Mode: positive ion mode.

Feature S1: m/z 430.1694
86.0607:11[C4H8NO+] 86.0982:11 120.0803:25[C8H10N+] 129.1004:10 130.0499:13[C5H8NO3+] 131.0548:10 141.0669:8 143.1181:13 156.0794:8 159.0753:15 171.0732:8 180.1523:9 189.0884:30 189.1250:8 202.0114:8 234.1122:62[C13H16NO3+] 235.1206:11[C13H17NO3+•] 252.1318:7 262.1070:14[C14H16NO4+] 275.0457:9 276.0847:10[C11H16O8+•] 280.1158:100 281.1219:20 282.1450:8 294.9038:10 320.6739:8 329.1920:10 349.1042:7
Identity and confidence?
C19H28NO10+; most likely C19H27NO10 as [M+H]+. No structure assigned. A better scan would help confirm this. Confidence 0.91. RT 1.3 min.

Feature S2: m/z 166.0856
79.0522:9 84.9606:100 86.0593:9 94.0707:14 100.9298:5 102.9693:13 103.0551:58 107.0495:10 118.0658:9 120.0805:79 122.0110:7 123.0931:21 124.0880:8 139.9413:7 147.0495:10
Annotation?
Tentatively Phenylalanine, NC(Cc1ccccc1)C(=O)O (C9H11NO2, [M+H]+). Much of the strong signal is not assigned to this ion. RT 1.8 min.

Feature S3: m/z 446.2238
84.0455:7 84.0795:14 86.0597:95[C4H8NO+] 86.0982:34 112.0493:8 136.0785:8 143.0806:27[C6H11N2O2+] 143.1180:37[C7H15N2O+] 144.0620:7 152.0576:17[C5H6N5O+] 153.0647:7 163.0690:7 169.0971:8[C8H13N2O2+] 171.0735:33 201.1296:7 205.1188:7[C8H17N2O4+] 217.1176:9[C9H17N2O4+] 230.9509:7 231.1010:13[C14H15O3+] 233.1200:11 242.1417:7 258.1080:25[C10H16N3O5+] 276.1204:100 303.0967:8[C15H15N2O5+] 330.0307:7 391.1754:7 420.2011:7 437.0010:7
Annotation?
C18H32N5O8+; most likely C18H31N5O8 as [M+H]+. No structure assigned. A better scan would help confirm this. Confidence 0.89. RT 1.6 min.

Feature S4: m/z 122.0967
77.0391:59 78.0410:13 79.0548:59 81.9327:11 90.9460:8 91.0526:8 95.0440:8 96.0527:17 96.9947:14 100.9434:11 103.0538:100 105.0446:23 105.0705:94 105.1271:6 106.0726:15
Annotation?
Precursor loses NH3 to 105.0705, C2H7N to 77.0391. Candidate ion formulas, none certain: C8H12N+ 0.79. Top candidate: [M+H]+ of C8H11N. If C8H12N+: fragments: 105.0705 C8H9+, 79.0548 C6H7+, 77.0391 C6H5+. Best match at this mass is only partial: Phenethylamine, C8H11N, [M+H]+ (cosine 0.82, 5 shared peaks). RT 1.3 min.

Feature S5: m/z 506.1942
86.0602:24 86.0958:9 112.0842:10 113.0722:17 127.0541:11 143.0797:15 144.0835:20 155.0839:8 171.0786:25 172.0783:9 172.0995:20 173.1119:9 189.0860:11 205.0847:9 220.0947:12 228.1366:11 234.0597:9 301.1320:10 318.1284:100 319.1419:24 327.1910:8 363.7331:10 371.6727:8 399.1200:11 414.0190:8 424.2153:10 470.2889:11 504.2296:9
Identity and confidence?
By mass alone: 127.0541 C10H7+, 86.0958 C5H12N+, 86.0602 C4H8NO+. No confident formula. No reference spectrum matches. RT 1.4 min.

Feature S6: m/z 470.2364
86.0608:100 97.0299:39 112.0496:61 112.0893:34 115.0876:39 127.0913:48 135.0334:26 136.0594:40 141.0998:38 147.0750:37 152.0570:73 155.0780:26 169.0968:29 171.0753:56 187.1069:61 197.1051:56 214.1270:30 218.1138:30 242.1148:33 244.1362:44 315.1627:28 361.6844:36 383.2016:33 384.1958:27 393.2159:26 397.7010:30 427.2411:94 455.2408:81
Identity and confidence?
By mass alone: 112.0496 C4H6N3O+, 86.0608 C4H8NO+. No confident formula. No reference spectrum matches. RT 1.2 min.

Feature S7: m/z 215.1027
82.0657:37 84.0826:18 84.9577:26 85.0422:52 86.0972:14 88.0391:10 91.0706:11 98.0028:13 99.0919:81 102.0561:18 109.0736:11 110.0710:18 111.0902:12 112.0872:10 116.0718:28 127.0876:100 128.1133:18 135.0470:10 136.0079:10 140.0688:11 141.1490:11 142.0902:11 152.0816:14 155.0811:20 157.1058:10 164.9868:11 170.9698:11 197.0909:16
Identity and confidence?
C9H15N2O4+; most likely C9H14N2O4 as [M+H]+. No structure assigned. RT 1.3 min.

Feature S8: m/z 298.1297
86.0974:17[C5H12N+] 103.0538:16[C8H7+] 110.0697:17 118.0668:18 119.0730:33[C8H9N+•] 120.0810:81[C8H10N+] 129.1057:26 130.0650:21[C9H8N+] 131.0573:43 132.0798:45[C9H10N+] 134.0942:16 136.0628:85 144.0815:17[C10H10N+] 166.0657:17[C12H8N+] 176.1090:31 178.0839:18 204.0998:25 209.1394:14 211.1052:16 214.0882:13 216.0986:33 232.0938:38 234.1120:100[C13H16NO3+ (loss of CH2O2 + H2O)] 235.1139:16 248.1029:14 250.1092:70 251.1181:21 280.1208:24
What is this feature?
C14H20NO6+; most likely C14H19NO6 as [M+H]+. No structure assigned. Confidence 0.89. RT 1.2 min.
Possible structures for C14H19NO6 [M+H]+ (probability): O=C(O)C(Cc1ccccc1)NCC(=O)C(O)C(O)CO: 0.22 | O=C(O)C(Cc1ccccc1)NCC1(O)OCC(O)C1O: 0.10 | O=CC(NC(Cc1ccccc1)C(=O)O)C(O)C(O)CO (in silico): 0.03 | something else: 0.65

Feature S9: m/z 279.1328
81.0434:9 83.0591:13 84.0427:8 84.0822:28 84.9600:18 86.0606:31[C4H8NO+] 86.0959:15[C5H12N+] 91.0558:31 102.0547:9[C4H8NO2+] 110.0722:15 110.9727:9 116.0709:71[C5H10NO2+] 117.0725:11 119.0472:29 121.0648:9[C8H9O+] 129.0999:20 130.0481:17 136.0756:100[C8H10NO+] 137.0290:10 137.0796:10 153.0934:8 189.0772:9 194.9345:8 213.9244:14 223.0261:8 233.1345:9 235.0893:9 256.1630:9
What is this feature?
C14H19N2O4+; most likely C14H18N2O4 as [M+H]+. No structure assigned. A better scan would help confirm this. Confidence 0.89. RT 1.6 min.

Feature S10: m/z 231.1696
84.0457:11 84.9623:6 85.0120:7 86.0344:6 86.0965:100[C5H12N+] 95.0488:7[C6H7O+] 97.9910:6 98.0632:14 103.0585:5 105.9340:6 110.0742:7 110.0933:6 118.0502:6[C4H8NO3+] 120.0798:7[C8H10N+] 129.1016:14[C6H13N2O+] 133.0039:7 135.0788:8 136.0437:10 139.0243:7 144.0340:7 148.0261:6 149.0813:4 158.0927:8 159.1193:5 160.9664:7 165.0683:6 204.9465:6 208.9401:5
Best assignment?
Best ion formula, uncertain: C11H23N2O3+. Class: Carboxylic acids and derivatives. Confidence 0.62. RT 1.5 min.

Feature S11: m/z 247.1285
84.0812:38[C5H10N+] 86.0971:60[C5H12N+] 87.0562:9[C3H7N2O+] 88.0405:41 91.0202:9 98.0229:24[C4H4NO2+] 104.0117:12 113.1081:41[C6H13N2+] 123.0560:10[C6H7N2O+] 124.0860:18 126.1122:10 138.0936:14 141.1020:100[C7H13N2O+] 142.0849:12 148.0885:9 151.0879:10 152.0586:10 153.0638:13 160.0645:9 166.0848:37 181.0984:18 187.1051:12 196.9965:9 199.1280:16 200.1370:14 212.0916:13[C10H14NO4+ (loss of H2O + NH3)] 218.1435:10 245.1313:26
Best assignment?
Best ion formula, uncertain: C10H19N2O5+. Class: Carboxylic acids and derivatives. Confidence 0.60. RT 1.2 min.
Possible structures for C10H18N2O5 [M+H]+ (probability): Asp-Ile, CCC(C)C(NC(=O)C(N)CC(=O)O)C(=O)O: 0.09 | aspartylleucine, CC(C)CC(NC(=O)C(N)CC(=O)O)C(=O)O: 0.06 | 2-[(2-amino-3-carboxypropanoyl)amino]-2-ethylbutanoic acid, CCC(CC)(NC(=O)C(N)CC(=O)O)C(=O)O: 0.03 | something else: 0.82

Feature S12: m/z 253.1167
80.0474:4 83.0613:5[C4H7N2+] 84.0804:7[C5H10N+] 103.0549:8[C8H7+] 110.0698:17 114.0740:4 120.0807:100[C8H10N+] 121.0794:6 121.1027:4 122.0983:6 122.9681:4 124.9343:5 131.0491:7[C9H7O+] 147.0366:4 147.0740:4 147.1185:4 149.0601:4 153.1054:4 157.1102:9 158.9274:6 166.0849:16 183.9108:5 185.0800:6[C9H13O4+ (loss of C3H4N2)] 188.0766:4 188.9524:4 189.1174:5 227.1146:5 251.1022:4
Identity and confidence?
C12H17N2O4+; most likely C12H16N2O4 as [M+H]+. No structure assigned. A better scan would help confirm this. Confidence 0.90. RT 1.6 min.
Possible structures for C12H16N2O4 [M+H]+ (probability): Ser-phe, NC(CO)C(=O)NC(Cc1ccccc1)C(=O)O: 0.13 | H-Phe-Ser-OH, NC(Cc1ccccc1)C(=O)NC(CO)C(=O)O: 0.05 | something else: 0.82

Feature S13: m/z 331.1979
84.0441:21[C4H6NO+] 88.0401:7[C3H6NO2+] 115.0544:7[C9H7+] 122.0609:8[C7H8NO+] 127.0905:6 129.1019:100[C6H13N2O+] 130.0645:14[C9H8N+] 141.0910:6[C8H13O2+] 143.0877:7 147.1176:9[C11H15+] 149.1046:7 155.0809:7[C7H11N2O2+] 159.0860:6 171.0000:11 171.0678:8 175.1055:8 183.1429:6 184.1292:6 185.0167:8 197.1096:7 198.1240:7[C9H16N3O2+] 234.1326:9[C10H20NO5+ (loss of C4H7N3)] 243.0269:7 255.8809:6 263.0344:6 274.8784:8 276.0231:7 316.1270:6
What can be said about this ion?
C14H27N4O5+; most likely C14H26N4O5 as [M+H]+. No structure assigned. A better scan would help confirm this. Confidence 0.82. RT 1.5 min.

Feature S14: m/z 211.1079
77.0407:18 85.0650:9[C5H9O+] 86.0947:17 91.0560:11 93.0446:26[C5H5N2+] 93.0706:31[C7H9+] 98.0605:25[C5H8NO+] 99.0579:14 103.0547:61[C8H7+] 110.0220:17 111.0886:9 114.0537:36 120.0818:20 121.0653:100[C8H9O+ (loss of C2H6N2O2)] 122.9484:9 125.0559:11 127.0843:10 129.1060:10 132.9740:12 154.0757:19 167.0793:9 169.0636:9 183.1503:17 191.0781:11 203.1191:12 204.9436:9 209.1262:9 211.1062:60[C10H15N2O3+ precursor]
Identity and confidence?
C10H15N2O3+; most likely C10H14N2O3 as [M+H]+. No structure assigned. Confidence 0.83. RT 1.2 min.

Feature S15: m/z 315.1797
106.9997:8 112.0874:13[C5H10N3+] 117.1033:10 129.1041:15 130.0645:100[C9H8N+] 137.9809:13 139.0824:19 154.0863:10[C8H12NO2+] 155.0270:10 155.0843:10 166.0977:14[C8H12N3O+] 169.1395:8 170.0622:13 172.0677:9 183.1299:9 187.0231:10 191.1533:9[C12H19N2+] 203.0571:13[C9H7N4O2+] 206.0700:10 208.0621:9 214.0914:9 249.0239:9 250.0127:9 255.0685:12 255.8734:10 277.9062:9 298.1523:13 303.1476:10
What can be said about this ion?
C17H23N4O2+; most likely C17H22N4O2 as [M+H]+. No structure assigned. A better scan would help confirm this. Confidence 0.70. RT 1.6 min.

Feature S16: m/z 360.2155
84.0811:9[C5H10N+] 86.0614:41 86.0968:18[C5H12N+] 87.0636:4 115.0874:4 129.1016:12[C6H13N2O+] 143.1176:19[C7H15N2O+] 148.0613:11[C5H10NO4+] 152.0526:4 156.1186:4 163.1094:5 166.0851:5 169.1020:7[C13H13+] 185.0583:3 185.1644:6[C10H21N2O+] 189.0871:100[C7H13N2O4+] 191.0908:5 200.8583:3 211.1426:4 215.0717:4 226.0789:4 239.0116:4 245.0051:4 246.0689:4 248.1756:4 297.1158:4 335.6974:3 352.1420:4
Annotation?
Best ion formula, uncertain: C16H30N3O6+. A better scan would help confirm this. Confidence 0.87. RT 1.5 min.
Possible structures for C16H29N3O6 [M+H]+ (probability): Leu-Asp-Leu, CC(C)CC(N)C(=O)NC(CC(=O)O)C(=O)NC(CC(C)C)C(=O)O: 0.12 | Ile-Val-Glu, CCC(C)C(N)C(=O)NC(C(=O)NC(CCC(=O)O)C(=O)O)C(C)C: 0.09 | Leu-Val-Glu, CC(C)CC(N)C(=O)NC(C(=O)NC(CCC(=O)O)C(=O)O)C(C)C: 0.04 | Val-Ile-Glu, CCC(C)C(NC(=O)C(N)C(C)C)C(=O)NC(CCC(=O)O)C(=O)O: 0.04 | something else: 0.71

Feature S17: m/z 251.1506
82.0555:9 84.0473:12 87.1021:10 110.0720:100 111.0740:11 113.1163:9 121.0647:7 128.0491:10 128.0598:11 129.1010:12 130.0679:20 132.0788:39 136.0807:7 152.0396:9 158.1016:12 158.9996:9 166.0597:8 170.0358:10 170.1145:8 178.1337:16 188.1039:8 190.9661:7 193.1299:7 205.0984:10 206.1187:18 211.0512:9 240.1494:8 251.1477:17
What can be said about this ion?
Best ion formula, uncertain: C12H19N4O2+. A better scan would help confirm this. RT 1.3 min.

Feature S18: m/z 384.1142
84.0812:15[C5H10N+] 85.0802:6 86.0979:8 116.0686:7 118.0859:9[C5H12NO2+] 162.0780:19[C7H8N5+] 176.0788:9 183.1458:12 186.1173:8 188.0577:6 192.0519:16[C7H6N5O2+] 201.0980:7[C7H13N4O3+] 240.1435:7 241.1012:6 252.0280:8 252.0714:100 253.0786:13[C6H13N4O7+] 267.8951:7 269.1282:7 271.1520:7 277.1222:6 283.0433:8 328.0530:8[C10H10N5O8+ (loss of C4H8)] 336.7872:8 340.6799:7 341.0155:7 367.2405:8 382.1783:6
Identity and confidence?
Tentatively S-N6-succinyladenosine, O=C(O)CC(Nc1ncnc2c1ncn2C1OC(CO)C(O)C1O)C(=O)O (C14H17N5O8, [M+H]+). Class: Purine nucleosides. Confidence 0.60. RT 1.7 min.
Possible structures for C14H17N5O8 [M+H]+ (probability): S-N6-succinyladenosine, O=C(O)CC(Nc1ncnc2c1ncn2C1OC(CO)C(O)C1O)C(=O)O: 0.60 | something else: 0.40

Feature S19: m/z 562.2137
86.0639:7 87.0446:5[C4H7O2+] 95.0583:6 97.0320:7 100.0771:5 112.0527:7 128.0447:5 130.0490:6[C5H8NO3+] 130.0840:5 136.0401:7[C7H6NO2+] 136.0625:15 170.0790:5 189.0874:7 197.0873:5 198.0917:8[C13H12NO+] 201.0124:6 234.1130:11[C13H16NO3+] 253.1293:5[C10H21O7+] 259.1145:5 262.1016:6 280.1184:100[C14H18NO5+] 281.1252:24[C14H19NO5+•] 390.1412:5[C16H24NO10+] 392.9774:5 413.2237:5 432.0206:5 498.1985:6[C23H32NO11+ (loss of CH2O2 + H2O)] 556.1383:5
Best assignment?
Best ion formula, uncertain: C24H36NO14+. A better scan would help confirm this. Confidence 0.72. RT 1.3 min.

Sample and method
Mass spectrometer: maXis
Preparation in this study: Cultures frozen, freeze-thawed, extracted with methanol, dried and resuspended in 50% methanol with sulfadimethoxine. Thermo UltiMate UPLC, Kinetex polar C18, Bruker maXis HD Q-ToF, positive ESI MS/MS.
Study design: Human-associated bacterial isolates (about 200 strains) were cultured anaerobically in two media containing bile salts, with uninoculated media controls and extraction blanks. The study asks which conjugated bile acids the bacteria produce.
Run details: method: polar C18 reverse phase, positive ESI, maXis Q-ToF; strain: Propionibacterium acnes HL020PA1; medium: fecal culture medium with bile salts; extract: methanol; run type: medium control; time: 72 h anaerobic incubation
Title: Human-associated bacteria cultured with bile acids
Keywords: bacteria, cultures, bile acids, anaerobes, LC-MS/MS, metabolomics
